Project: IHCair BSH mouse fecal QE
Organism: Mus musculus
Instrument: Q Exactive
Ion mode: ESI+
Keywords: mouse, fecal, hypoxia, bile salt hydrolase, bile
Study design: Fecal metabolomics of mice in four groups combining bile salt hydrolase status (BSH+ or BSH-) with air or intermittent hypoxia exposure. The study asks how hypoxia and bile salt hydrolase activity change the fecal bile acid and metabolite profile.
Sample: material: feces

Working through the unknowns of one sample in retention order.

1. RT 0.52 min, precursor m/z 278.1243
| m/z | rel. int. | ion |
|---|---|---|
| 84.0448 | 2 | C4H6NO+ |
| 85.0649 | 2 | C5H9O+ |
| 87.0444 | 1 | C4H7O2+ |
| 104.1073 | 1 |  |
| 111.0442 | 1 |  |
| 113.0233 | 7 | C5H5O3+ |
| 121.0048 | 1 |  |
| 121.8340 | 1 |  |
| 129.0184 | 5 | C5H5O4+ |
| 130.0498 | 2 | C5H8NO3+ |
| 137.0598 | 1 |  |
| 155.0340 | 17 |  |
| 157.0500 | 2 | C7H9O4+ |
| 168.1021 | 1 | C9H14NO2+ |
| 173.0446 | 27 | C7H9O5+ |
| 183.0293 | 1 | C8H7O5+ (loss of C3H13NO2) |
| 201.0401 | 4 | C8H9O6+ (loss of C3H11NO) |
| 214.1083 | 2 | C10H16NO4+ (loss of CH2O2 + H2O) |
| 219.0504 | 17 | C8H11O7+ (loss of C3H9N) |
| 232.1182 | 5 | C10H18NO5+ (loss of CH2O2) |
| 278.1240 | 100 | precursor |
Result: Tentatively C[N+](C)(C)CCOC(=O)CC(O)(CC(=O)O)C(=O)O (C11H20NO7, [M]+).
Structure candidates for C11H20NO7 [M]+, most likely first: C[N+](C)(C)CCOC(=O)CC(O)(CC(=O)O)C(=O)O (58%); C[N+](C)(C)CCOC(=O)C(O)(CC(=O)O)CC(=O)O (12%); C[N+](C)(C)CCOC(=O)CC(C(=O)O)C(O)C(=O)O (6%); none of these (24%)

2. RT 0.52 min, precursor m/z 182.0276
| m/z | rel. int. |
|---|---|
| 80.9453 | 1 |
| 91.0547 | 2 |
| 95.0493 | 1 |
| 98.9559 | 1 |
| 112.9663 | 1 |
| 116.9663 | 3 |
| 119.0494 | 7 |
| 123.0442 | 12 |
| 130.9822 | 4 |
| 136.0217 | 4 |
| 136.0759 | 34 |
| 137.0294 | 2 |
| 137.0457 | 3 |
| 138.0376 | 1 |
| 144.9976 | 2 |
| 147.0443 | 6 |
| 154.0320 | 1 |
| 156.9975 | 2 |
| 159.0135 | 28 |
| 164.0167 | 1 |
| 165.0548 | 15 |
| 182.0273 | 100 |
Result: Best ion formula, uncertain: C8H8NO2S+. The call may need more than this one scan.

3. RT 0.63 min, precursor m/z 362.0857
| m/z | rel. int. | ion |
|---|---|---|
| 84.0444 | 6 | C4H6NO+ |
| 84.0807 | 4 |  |
| 86.0969 | 19 | C5H12N+ |
| 97.0287 | 5 | C5H5O2+ |
| 132.1027 | 16 | C6H14NO2+ |
| 136.0622 | 100 | C5H6N5+ |
| 152.0574 | 16 | C5H6N5O+ |
| 177.8153 | 5 |  |
| 187.1086 | 14 | C8H15N2O3+ |
| 213.0867 | 6 | C9H13N2O4+ |
| 220.0909 | 5 |  |
| 238.0942 | 6 | C9H12N5O3+ |
| 275.1245 | 5 |  |
Result: C11H17N5O7P+; most likely C11H16N5O7P as [M+H]+. No structure assigned.
Structure candidates for C11H16N5O7P [M+H]+, most likely first: COP(=O)(O)OCC1OC(n2cnc3c(N)ncnc32)C(O)C1O (30%); 2'-O-methyladenosine 5'-monophosphate, COC1C(O)C(COP(=O)(O)O)OC1n1cnc2c(N)ncnc21 (5%); none of these (65%)
